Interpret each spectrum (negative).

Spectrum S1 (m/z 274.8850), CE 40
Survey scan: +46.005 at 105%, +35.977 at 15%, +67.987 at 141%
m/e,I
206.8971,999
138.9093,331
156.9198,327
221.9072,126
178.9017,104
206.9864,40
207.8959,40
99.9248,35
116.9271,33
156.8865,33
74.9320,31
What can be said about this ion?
Likely inorganic or metal-containing ion. Estimated probability 0.80. Observed at 672 s.

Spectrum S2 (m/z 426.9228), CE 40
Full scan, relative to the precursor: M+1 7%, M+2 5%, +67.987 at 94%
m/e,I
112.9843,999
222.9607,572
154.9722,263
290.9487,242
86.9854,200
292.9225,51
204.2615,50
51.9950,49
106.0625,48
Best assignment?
Likely inorganic or metal-containing ion. Estimated probability 0.80. Observed at 671 s.

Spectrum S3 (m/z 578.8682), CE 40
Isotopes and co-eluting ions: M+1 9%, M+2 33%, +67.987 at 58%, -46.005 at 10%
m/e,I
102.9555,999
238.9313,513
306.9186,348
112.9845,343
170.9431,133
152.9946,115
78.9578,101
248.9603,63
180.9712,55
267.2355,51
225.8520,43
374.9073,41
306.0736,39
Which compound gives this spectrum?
Likely inorganic or metal-containing ion. Estimated probability 0.80. Observed at 671 s.

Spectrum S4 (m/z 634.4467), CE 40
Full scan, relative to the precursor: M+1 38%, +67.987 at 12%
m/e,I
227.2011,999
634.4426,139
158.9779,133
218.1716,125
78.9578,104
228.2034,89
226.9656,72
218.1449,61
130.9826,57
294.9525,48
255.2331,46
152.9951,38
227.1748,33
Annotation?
Tentative composition C34H66O8P-. The selected precursor is its M+1 isotope peak. Estimated probability 0.65. Observed at 679 s.

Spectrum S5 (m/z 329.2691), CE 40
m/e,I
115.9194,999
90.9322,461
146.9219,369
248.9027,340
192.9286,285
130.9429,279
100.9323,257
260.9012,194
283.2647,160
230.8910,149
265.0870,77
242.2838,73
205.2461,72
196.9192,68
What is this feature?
The ion is C19H37O4-. Much of the strong signal is not assigned to this ion. The spectrum may be mixed. Observed at 678 s.

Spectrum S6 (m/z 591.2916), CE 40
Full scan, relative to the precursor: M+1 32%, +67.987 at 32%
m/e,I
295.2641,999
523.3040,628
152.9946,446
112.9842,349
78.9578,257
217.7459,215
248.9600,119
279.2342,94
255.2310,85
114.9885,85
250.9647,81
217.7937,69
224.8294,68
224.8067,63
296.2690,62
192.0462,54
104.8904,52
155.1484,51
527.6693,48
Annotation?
Tentatively the lipid LPG 19:1 (C25H49O9P, [M-H+HCOONa]-). This ion alone may not settle the call. Estimated probability 0.51. Observed at 678 s.
Peak assignments: 78.9578: O3P-; 112.9842: C2H2NaO4-; 255.2310: C16H31O2-; 295.2641: C19H35O2-

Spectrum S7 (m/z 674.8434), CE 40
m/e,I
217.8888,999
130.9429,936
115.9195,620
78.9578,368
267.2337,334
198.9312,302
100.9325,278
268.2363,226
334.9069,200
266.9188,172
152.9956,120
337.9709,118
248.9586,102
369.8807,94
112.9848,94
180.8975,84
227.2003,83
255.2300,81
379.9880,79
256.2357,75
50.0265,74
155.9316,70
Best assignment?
Likely inorganic or metal-containing ion. Estimated probability 0.80. The spectrum may be mixed. Observed at 675 s.

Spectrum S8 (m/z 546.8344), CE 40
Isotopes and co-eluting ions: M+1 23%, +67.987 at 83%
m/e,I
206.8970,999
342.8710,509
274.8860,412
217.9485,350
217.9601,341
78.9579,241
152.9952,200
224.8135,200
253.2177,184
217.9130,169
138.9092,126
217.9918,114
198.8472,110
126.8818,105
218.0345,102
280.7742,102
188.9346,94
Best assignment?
Likely inorganic or metal-containing ion. Estimated probability 0.65. Observed at 671 s.

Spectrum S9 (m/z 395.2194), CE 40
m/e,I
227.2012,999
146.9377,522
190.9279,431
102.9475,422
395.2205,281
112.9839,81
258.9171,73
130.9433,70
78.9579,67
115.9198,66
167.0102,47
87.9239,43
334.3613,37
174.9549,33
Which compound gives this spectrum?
Likely formula C18H37O7P ([M-H]-, ion C18H36O7P-). Much of the strong signal is not assigned to this ion. The spectrum may be mixed. Observed at 676 s.

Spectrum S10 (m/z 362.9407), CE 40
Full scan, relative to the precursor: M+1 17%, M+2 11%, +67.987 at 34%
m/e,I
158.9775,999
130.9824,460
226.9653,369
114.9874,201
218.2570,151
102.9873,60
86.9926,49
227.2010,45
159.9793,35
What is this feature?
Likely inorganic or metal-containing ion. Estimated probability 0.80. Observed at 677 s.

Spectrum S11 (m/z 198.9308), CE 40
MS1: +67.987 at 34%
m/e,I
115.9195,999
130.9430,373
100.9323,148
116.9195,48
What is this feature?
Likely inorganic or metal-containing ion. Estimated probability 0.80. Observed at 674 s.

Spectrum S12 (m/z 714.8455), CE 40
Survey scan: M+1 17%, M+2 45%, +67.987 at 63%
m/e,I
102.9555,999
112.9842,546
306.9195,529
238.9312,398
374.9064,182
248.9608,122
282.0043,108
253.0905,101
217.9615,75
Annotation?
Probably not a sample metabolite as such: salt cluster ion, C10H10O20ClNa10-. Estimated probability 0.77. Observed at 672 s.

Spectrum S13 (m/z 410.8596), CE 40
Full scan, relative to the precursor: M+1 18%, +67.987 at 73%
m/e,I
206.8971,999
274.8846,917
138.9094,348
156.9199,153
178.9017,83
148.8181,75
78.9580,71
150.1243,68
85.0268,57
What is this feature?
Likely inorganic or metal-containing ion. Estimated probability 0.80. Observed at 671 s.

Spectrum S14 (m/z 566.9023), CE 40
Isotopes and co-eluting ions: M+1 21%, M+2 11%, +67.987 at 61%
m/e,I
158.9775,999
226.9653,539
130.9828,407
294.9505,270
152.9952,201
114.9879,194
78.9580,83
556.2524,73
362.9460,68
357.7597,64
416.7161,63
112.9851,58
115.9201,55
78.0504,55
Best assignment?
Likely inorganic or metal-containing ion. Estimated probability 0.80. Observed at 677 s.

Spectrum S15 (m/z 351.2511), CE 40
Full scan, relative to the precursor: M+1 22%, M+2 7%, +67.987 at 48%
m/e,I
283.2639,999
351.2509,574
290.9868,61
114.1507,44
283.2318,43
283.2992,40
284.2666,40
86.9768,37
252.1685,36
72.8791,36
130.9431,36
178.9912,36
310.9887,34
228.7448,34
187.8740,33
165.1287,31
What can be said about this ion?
Tentative composition C21H35O4-. This scan alone may not settle the call. Estimated probability 0.79. Observed at 675 s.

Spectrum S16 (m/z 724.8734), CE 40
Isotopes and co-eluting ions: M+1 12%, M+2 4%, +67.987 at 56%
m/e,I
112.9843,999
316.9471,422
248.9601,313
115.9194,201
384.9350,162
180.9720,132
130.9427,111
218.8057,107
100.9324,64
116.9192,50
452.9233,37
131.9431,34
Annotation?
Probably not a sample metabolite as such: salt cluster ion, C11H7O18F6Na8-. Estimated probability 0.87. Observed at 674 s.

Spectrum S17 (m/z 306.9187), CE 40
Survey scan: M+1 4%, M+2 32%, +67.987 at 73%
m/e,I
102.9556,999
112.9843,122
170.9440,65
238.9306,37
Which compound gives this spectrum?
Likely inorganic or metal-containing ion. Estimated probability 0.80. Observed at 671 s.

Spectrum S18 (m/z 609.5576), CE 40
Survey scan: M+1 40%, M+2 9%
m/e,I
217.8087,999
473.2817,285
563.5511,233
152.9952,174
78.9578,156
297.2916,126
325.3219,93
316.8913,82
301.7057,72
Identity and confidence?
Tentative composition C37H73N2O4-. Much of the strong signal is not assigned to this ion. Observed at 671 s.

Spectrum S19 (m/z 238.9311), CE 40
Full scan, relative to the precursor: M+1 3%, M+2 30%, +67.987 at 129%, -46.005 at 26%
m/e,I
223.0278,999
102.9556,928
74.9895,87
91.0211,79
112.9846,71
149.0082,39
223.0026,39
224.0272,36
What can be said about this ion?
Probably not a sample metabolite as such: salt cluster ion, C3H3O6ClNa3-. Estimated probability 0.93. Observed at 678 s.

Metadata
Organism or sample type: Edwardsiella tarda
Acquired on: Agilent 6470A
Preparation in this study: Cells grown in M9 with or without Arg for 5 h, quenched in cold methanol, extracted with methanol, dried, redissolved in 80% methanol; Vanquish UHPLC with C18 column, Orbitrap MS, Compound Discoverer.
Time: 5 h
Treatment: exogenous L-arginine
Material: Bacterial cells
Strain: ATCC 15947
Medium: M9 minimal medium
Data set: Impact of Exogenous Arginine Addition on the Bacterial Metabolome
